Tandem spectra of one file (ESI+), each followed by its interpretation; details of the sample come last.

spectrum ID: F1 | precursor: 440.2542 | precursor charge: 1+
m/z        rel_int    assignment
122.0962   6.6        C8H12N+
136.1121   31.0       C9H14N+
152.0705   12.5       C8H10NO2+
194.0811   18.2       C10H12NO3+
227.1540   6.5        C15H19N2+
269.1651   12.6       C17H21N2O+
287.1752   63.0       C17H23N2O2+
288.1785   4.9
315.1700   100.0      C18H23N2O3+
316.1736   11.1
Result: Ion formula probably C25H34N3O4+. The call may need more than this one scan. Retention time: 5.1 min.

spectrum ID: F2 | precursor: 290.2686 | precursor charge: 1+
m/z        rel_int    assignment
56.0502    3.7        C3H6N+
57.0706    3.9        C4H9+
58.0658    4.6        C3H8N+
60.0450    2.4        C2H6NO+
71.0862    1.9        C5H11+
74.0607    6.3        C3H8NO+
88.0762    10.4       C4H10NO+
118.0864   2.3        C5H12NO2+
122.0811   8.3        C4H12NO3+
166.0863   3.8
242.2476   38.9       C15H32NO+
243.2510   1.8
272.2575   1.7
290.2687   100.0      C16H36NO3+ precursor
Result: Likely formula C16H35NO3 ([M+H]+, ion C16H36NO3+). Likely class: Organonitrogen compounds. Retention time: 5.1 min.
Structure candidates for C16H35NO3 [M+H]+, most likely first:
- 49% N,N-bis(2-hydroxyethyl)dodecan-1-amine oxide, CCCCCCCCCCCC[N+]([O-])(CCO)CCO
- 51% other

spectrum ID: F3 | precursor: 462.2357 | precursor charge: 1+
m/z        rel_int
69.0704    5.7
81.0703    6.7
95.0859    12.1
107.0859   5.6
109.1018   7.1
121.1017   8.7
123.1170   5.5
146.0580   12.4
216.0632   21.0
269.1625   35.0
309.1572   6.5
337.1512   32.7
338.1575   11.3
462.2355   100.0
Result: Fragments with one fitting formula: 123.1170 C9H15+, 121.1017 C9H13+, 109.1018 C8H13+, 107.0859 C8H11+, 95.0859 C7H11+, 81.0703 C6H9+, 69.0704 C5H9+. Retention time: 5.1 min.

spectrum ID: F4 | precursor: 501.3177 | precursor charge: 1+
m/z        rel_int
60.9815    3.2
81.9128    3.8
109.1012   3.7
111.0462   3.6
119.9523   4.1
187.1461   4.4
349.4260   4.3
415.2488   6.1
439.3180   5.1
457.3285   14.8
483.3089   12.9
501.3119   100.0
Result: Mass differences fit H2O to 483.3089, CO2 to 457.3285. Candidate ion formulas, none certain: C28H46NaO6+ (score 0.77, explains 62%). The first would be C28H46O6 as [M+Na]+. If C28H46NaO6+: main product ions: 483.3089 C28H44NaO5+, 457.3285 C27H46NaO4+, 439.3180 C27H44NaO3+, 109.1012 C8H13+. Retention time: 5.1 min.

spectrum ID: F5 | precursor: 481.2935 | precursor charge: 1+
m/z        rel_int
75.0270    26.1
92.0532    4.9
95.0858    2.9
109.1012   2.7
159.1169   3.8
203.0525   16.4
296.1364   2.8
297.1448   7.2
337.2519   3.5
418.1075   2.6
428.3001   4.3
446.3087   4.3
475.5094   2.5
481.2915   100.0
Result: Fragments with one fitting formula: 159.1169 C12H15+, 109.1012 C8H13+, 95.0858 C7H11+. Retention time: 5.1 min.

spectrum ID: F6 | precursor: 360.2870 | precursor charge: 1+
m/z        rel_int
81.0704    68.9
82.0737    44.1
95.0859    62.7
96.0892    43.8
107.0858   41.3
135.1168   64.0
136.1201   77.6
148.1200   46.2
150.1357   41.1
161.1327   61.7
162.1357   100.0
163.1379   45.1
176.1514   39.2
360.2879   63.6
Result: Fragments with one fitting formula: 135.1168 C10H15+, 107.0858 C8H11+, 95.0859 C7H11+, 81.0704 C6H9+. Retention time: 5.1 min.

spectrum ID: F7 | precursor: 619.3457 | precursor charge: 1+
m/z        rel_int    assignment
148.0731   23.9       C7H11NNaO+
202.0837   90.2       C10H13NNaO2+
203.0872   5.0
315.1675   100.0
316.1709   7.1
327.1675   20.3
Result: Likely Stercobilinogen, CCC1C(=O)NC(Cc2[nH]c(Cc3[nH]c(CC4NC(=O)C(C)C4CC)c(C)c3CCC(=O)O)c(CCC(=O)O)c2C)C1C (C33H48N4O6, [M+Na]+). Retention time: 5.1 min.
Structure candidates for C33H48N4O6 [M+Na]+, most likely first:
- 77% Stercobilinogen, CCC1C(=O)NC(Cc2[nH]c(Cc3[nH]c(CC4NC(=O)C(C)C4CC)c(C)c3CCC(=O)O)c(CCC(=O)O)c2C)C1C
- 23% other

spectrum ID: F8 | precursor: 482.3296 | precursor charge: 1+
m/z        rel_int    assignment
75.0269    100.0      C3H7S+
92.0533    27.4       C3H10NS+
159.1166   5.4        C12H15+
174.0946   14.6       C8H16NOS+
199.1480   5.7        C15H19+
209.1324   12.5       C16H17+
213.1637   11.7       C16H21+
227.1431   9.1        C16H19O+
227.1785   6.9
319.2418   16.9       C24H31+
337.2522   33.3       C24H33O+
428.2979   60.2       C27H42NOS+
429.3016   8.6
446.3076   8.9        C27H44NO2S+
Result: Tentatively CSCCNC(=O)CCC(C)C1CCC2C3C(O)CC4CC(O)CCC4(C)C3CC(O)C12C or a related isomer (C27H47NO4S, [M+H]+). Likely class: Steroids and steroid derivatives. Retention time: 5.1 min.
Structure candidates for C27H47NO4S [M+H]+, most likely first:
- 27% CSCCNC(=O)CCC(C)C1CCC2C3C(O)CC4CC(O)CCC4(C)C3CC(O)C12C
- 14% CSCCNC(=O)CCC(C)C1CCC2C3C(O)C(O)C4CC(O)CCC4(C)C3CCC12C
- 3% CSCCNC(=O)CCC(C)C1C(O)CC2C3C(O)CC4CC(O)CCC4(C)C3CCC21C (in silico)
- 56% other

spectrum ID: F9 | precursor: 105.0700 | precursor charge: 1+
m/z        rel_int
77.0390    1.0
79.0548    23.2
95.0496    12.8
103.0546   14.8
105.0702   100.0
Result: The ion is C8H9+. Retention time: 5.1 min.

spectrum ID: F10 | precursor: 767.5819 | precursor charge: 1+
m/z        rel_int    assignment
81.0704    36.1       C6H9+
107.0860   8.1        C8H11+
119.0855   8.3        C9H11+
135.1168   20.6       C10H15+
147.1170   8.0        C11H15+
149.1326   10.8       C11H17+
161.1323   18.3       C12H17+
175.1481   13.9       C13H19+
215.1786   9.3
221.1539   12.0       C14H21O2+
275.2005   8.1        C18H27O2+
339.2671   8.6
357.2784   100.0      C24H37O2+
358.2821   13.4
Result: Tentatively CC(CCC(=O)OC1CCC2(C)C(CCC3C2CC(O)C2(C)C(C(C)CCC(=O)O)CCC32)C1)C1CCC2C3CCC4CC(O)CCC4(C)C3CC(O)C12C or a related isomer (C48H78O7, [M+H]+). Likely class: Steroids and steroid derivatives. Retention time: 5.2 min.

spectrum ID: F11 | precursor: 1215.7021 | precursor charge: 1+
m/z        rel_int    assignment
148.0732   19.4       C7H11NNaO+
202.0837   82.6
315.1675   100.0
316.1703   5.6
327.1676   20.3
619.3459   9.1
Result: Ion formula probably C66H96N8NaO12+. Likely class: Tetrapyrroles and derivatives. Retention time: 5.2 min.
Structure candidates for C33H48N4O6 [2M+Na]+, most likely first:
- 30% Stercobilinogen, CCC1C(=O)NC(Cc2[nH]c(Cc3[nH]c(CC4NC(=O)C(C)C4CC)c(C)c3CCC(=O)O)c(CCC(=O)O)c2C)C1C
- 70% other

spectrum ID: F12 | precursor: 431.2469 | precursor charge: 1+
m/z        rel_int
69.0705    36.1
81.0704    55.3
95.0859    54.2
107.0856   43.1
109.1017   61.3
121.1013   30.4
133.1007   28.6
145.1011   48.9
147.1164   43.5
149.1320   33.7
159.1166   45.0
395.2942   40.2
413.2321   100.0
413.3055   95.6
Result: Fragments with one fitting formula: 159.1166 C12H15+, 145.1011 C11H13+, 121.1013 C9H13+, 109.1017 C8H13+, 107.0856 C8H11+, 95.0859 C7H11+, 81.0704 C6H9+, 69.0705 C5H9+. Retention time: 5.2 min.

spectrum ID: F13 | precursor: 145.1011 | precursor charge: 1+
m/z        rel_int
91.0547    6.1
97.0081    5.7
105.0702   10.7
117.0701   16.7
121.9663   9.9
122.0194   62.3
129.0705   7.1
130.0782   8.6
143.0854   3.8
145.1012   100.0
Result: The ion is C11H13+. Retention time: 5.3 min.

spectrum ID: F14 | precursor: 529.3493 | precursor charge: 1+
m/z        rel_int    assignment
95.0639    2.8
140.0679   5.9
187.0586   3.1        C6H12NaO5+
191.1036   3.9        C10H16NaO2+
247.7821   3.2
297.2795   3.1        C19H37O2+
344.2342   3.9        C22H32O3+•
345.2410   5.4        C20H34NaO3+
359.2218   3.2        C22H31O4+
361.2357   5.5        C20H34NaO4+
445.5402   3.1
493.3305   7.0
511.3438   15.3
529.3527   100.0      C30H50NaO6+ precursor
Result: Ion formula probably C30H50NaO6+. Retention time: 5.3 min.

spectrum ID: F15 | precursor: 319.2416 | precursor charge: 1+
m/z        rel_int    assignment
81.0703    8.3        C6H9+
93.0704    6.0        C7H9+
95.0859    5.8        C7H11+
107.0860   6.2        C8H11+
109.1014   5.9        C8H13+
157.1012   6.3        C12H13+
159.1170   13.0       C12H15+
173.1324   5.8        C13H17+
185.1322   6.4        C14H17+
209.1322   11.2       C16H17+
211.1475   7.9        C16H19+
223.1467   14.1
263.1796   7.7        C20H23+
319.2418   100.0      C24H31+ precursor
Result: Ion formula probably C24H31+. Retention time: 5.3 min.

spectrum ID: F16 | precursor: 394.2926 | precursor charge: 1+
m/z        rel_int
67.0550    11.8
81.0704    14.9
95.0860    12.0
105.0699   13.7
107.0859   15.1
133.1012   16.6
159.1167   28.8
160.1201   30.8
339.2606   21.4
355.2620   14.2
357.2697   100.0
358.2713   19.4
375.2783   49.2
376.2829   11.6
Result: Fragments with one fitting formula: 159.1167 C12H15+, 133.1012 C10H13+, 107.0859 C8H11+, 105.0699 C8H9+, 95.0860 C7H11+, 81.0704 C6H9+. Retention time: 5.3 min.

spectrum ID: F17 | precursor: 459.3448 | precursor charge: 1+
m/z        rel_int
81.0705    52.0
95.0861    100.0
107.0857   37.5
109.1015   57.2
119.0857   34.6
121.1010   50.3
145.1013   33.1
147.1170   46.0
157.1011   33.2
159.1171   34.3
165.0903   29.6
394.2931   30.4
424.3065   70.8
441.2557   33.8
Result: Fragments with one fitting formula: 159.1171 C12H15+, 157.1011 C12H13+, 147.1170 C11H15+, 145.1013 C11H13+, 121.1010 C9H13+, 119.0857 C9H11+, 109.1015 C8H13+, 107.0857 C8H11+, 95.0861 C7H11+, 81.0705 C6H9+. Retention time: 5.3 min.

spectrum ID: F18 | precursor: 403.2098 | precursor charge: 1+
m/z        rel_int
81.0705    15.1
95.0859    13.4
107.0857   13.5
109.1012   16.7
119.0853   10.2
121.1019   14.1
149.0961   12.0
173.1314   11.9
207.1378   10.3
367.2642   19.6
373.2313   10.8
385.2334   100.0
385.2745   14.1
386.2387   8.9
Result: Ion formula probably C21H32NaO6+. This scan alone may not settle the call. Retention time: 5.3 min.

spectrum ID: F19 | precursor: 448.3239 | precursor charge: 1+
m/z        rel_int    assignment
75.0269    100.0      C3H7S+
81.0704    15.0       C6H9+
92.0534    28.6       C3H10NS+
95.0860    9.7        C7H11+
109.1017   9.6        C8H13+
133.1013   9.5        C10H13+
149.1325   11.0       C11H17+
161.1319   14.5       C12H17+
174.0948   10.9       C8H16NOS+
321.2565   15.1
339.2679   13.3       C24H35O+
430.3118   56.2
431.3172   9.6
448.3228   23.6       C27H46NO2S+ precursor
Result: Ion formula probably C27H46NO2S+. Retention time: 5.3 min.

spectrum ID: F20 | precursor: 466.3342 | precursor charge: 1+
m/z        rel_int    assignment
55.0552    5.4        C4H7+
75.0269    100.0      C3H7S+
81.0704    7.6        C6H9+
92.0533    26.7       C3H10NS+
107.0857   7.9        C8H11+
133.1004   6.7        C10H13+
135.1168   9.6        C10H15+
159.1171   5.6        C12H15+
161.1328   8.0        C12H17+
201.1639   8.8        C15H21+
286.9687   5.9
339.2669   7.5
395.2919   5.9
430.3125   16.0
Result: Tentatively CSCCNC(=O)CCC(C)C1CCC2C3C(O)CC4CC(O)CCC4(C)C3CCC12C or a related isomer (C27H47NO3S, [M+H]+). Likely class: Steroids and steroid derivatives. Retention time: 5.3 min.
Structure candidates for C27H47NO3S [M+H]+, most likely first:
- 19% CSCCNC(=O)CCC(C)C1CCC2C3C(O)CC4CC(O)CCC4(C)C3CCC12C
- 8% CSCCNC(=O)CCC(C)C1CCC2C3CCC4CC(O)CCC4(C)C3CC(O)C12C
- 5% CSCCNC(=O)CCC(C)C1CCC2C3CC(O)C4CC(O)CCC4(C)C3CCC12C (in silico)
- 68% other

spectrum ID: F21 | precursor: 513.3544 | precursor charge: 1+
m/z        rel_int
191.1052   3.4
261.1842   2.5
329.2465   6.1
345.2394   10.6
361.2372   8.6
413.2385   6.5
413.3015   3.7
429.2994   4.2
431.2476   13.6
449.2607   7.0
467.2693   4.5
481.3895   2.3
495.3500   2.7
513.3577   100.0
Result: The ion is C30H50NaO5+. This scan alone may not settle the call. Retention time: 5.4 min.

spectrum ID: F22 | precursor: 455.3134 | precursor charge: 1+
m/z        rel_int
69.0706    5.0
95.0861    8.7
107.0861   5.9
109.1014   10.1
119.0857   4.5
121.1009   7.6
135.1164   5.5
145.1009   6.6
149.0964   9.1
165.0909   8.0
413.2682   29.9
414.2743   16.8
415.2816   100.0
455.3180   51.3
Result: Ion formula probably C29H43O4+. This scan alone may not settle the call. Retention time: 5.4 min.

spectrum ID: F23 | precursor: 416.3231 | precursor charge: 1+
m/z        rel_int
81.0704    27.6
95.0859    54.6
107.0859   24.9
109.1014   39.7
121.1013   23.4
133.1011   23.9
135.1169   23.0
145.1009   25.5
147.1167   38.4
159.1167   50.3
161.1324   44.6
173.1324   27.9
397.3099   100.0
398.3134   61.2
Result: The ion is C27H43O3+. Likely class: Steroids and steroid derivatives. The selected precursor is its M+1 isotope peak. Retention time: 5.4 min.

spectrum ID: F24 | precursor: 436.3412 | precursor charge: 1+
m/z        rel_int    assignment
79.8898    48.2
81.0704    58.2       C6H9+
95.0862    59.1       C7H11+
107.0861   71.2       C8H11+
109.1014   100.0      C8H13+
123.1169   46.8       C9H15+
133.1010   47.8       C10H13+
147.1171   74.9       C11H15+
213.1645   72.9       C16H21+
309.2587   84.2       C23H33+
355.2646   76.2       C24H35O2+
373.2729   72.5       C24H37O3+
430.8193   47.4
Result: Likely formula C26H42O4 ([M+NH4]+, ion C26H46NO4+). Likely class: Steroids and steroid derivatives. Retention time: 5.4 min.
Structure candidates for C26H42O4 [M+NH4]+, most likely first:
- 19% CCOC(=O)CCC(C)C1CCC2C3CCC4CC(O)CCC4(C)C3CC(=O)C12C (in silico)
- 6% COC(=O)CCC(C)C1CCC2C3CCC4CC(OC)CCC4(C)C3CC(=O)C12C
- 75% other

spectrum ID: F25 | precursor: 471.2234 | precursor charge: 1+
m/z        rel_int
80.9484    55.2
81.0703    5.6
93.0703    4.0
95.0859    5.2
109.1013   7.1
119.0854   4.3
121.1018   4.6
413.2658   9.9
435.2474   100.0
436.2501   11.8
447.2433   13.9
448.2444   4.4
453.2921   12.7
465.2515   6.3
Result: Mass differences fit HCl to 435.2474. Fragments with one fitting formula: 109.1013 C8H13+, 95.0859 C7H11+, 81.0703 C6H9+. Retention time: 5.4 min.

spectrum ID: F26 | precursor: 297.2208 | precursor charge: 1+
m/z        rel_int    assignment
67.0549    6.4        C5H7+
81.0704    13.3       C6H9+
95.0859    7.8        C7H11+
105.0701   7.5        C8H9+
107.0856   8.1        C8H11+
119.0857   6.8        C9H11+
133.1008   25.3       C10H13+
135.1168   9.4        C10H15+
145.1015   8.9        C11H13+
147.1169   10.6       C11H15+
185.1318   7.0        C14H17+
223.1470   6.4
279.2102   24.4       C21H27+
297.2203   100.0      C21H29O+ precursor
Result: Ion formula probably C21H29O+. Retention time: 5.4 min.

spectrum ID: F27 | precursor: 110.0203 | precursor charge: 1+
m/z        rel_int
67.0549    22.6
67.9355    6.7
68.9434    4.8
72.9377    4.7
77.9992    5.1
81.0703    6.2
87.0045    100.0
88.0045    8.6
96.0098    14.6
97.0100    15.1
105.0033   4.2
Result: Probably not a sample metabolite as such: magnesium adduct ion, MgC2H4N3O+. This scan alone may not settle the call. Retention time: 5.5 min.

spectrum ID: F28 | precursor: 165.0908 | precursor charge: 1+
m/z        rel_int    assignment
67.0550    6.0        C5H7+
81.0703    1.7        C6H9+
109.1014   10.9       C8H13+
115.9642   6.1
119.0855   5.1        C9H11+
122.0726   3.2        C8H10O+•
124.0867   2.9
133.9748   1.6
137.0960   31.8       C9H13O+
138.0993   1.9
142.9672   1.6
147.1163   1.7
148.0864   2.0
165.0908   100.0      C10H13O2+ precursor
Result: Likely formula C10H12O2 ([M+H]+, ion C10H13O2+). Retention time: 5.5 min.
Structure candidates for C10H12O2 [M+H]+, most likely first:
- 47% Duroquinone, CC1=C(C)C(=O)C(C)=C(C)C1=O
- 53% other

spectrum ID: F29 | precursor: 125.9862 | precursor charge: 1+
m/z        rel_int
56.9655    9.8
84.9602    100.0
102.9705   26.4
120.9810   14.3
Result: Probably not a sample metabolite as such: calcium adduct ion, CaC3H4NO2+. Retention time: 5.5 min.

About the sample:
Species: Rattus norvegicus
Instrument: Q Exactive
Study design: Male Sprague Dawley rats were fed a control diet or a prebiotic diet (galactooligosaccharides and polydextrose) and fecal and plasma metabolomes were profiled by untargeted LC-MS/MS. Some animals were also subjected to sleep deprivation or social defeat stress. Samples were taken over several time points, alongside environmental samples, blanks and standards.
Treatment: control diet
Strain: Sprague Dawley
Sleep: ad libitum
Time: time point 3
Latitude and longitude as deposited: 42.06 N, 87.67 W
Method: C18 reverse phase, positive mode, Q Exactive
Material: feces
Extract: methanol-water methanol-water (1:1)
Title: ONR Primary - Stool and Plasma
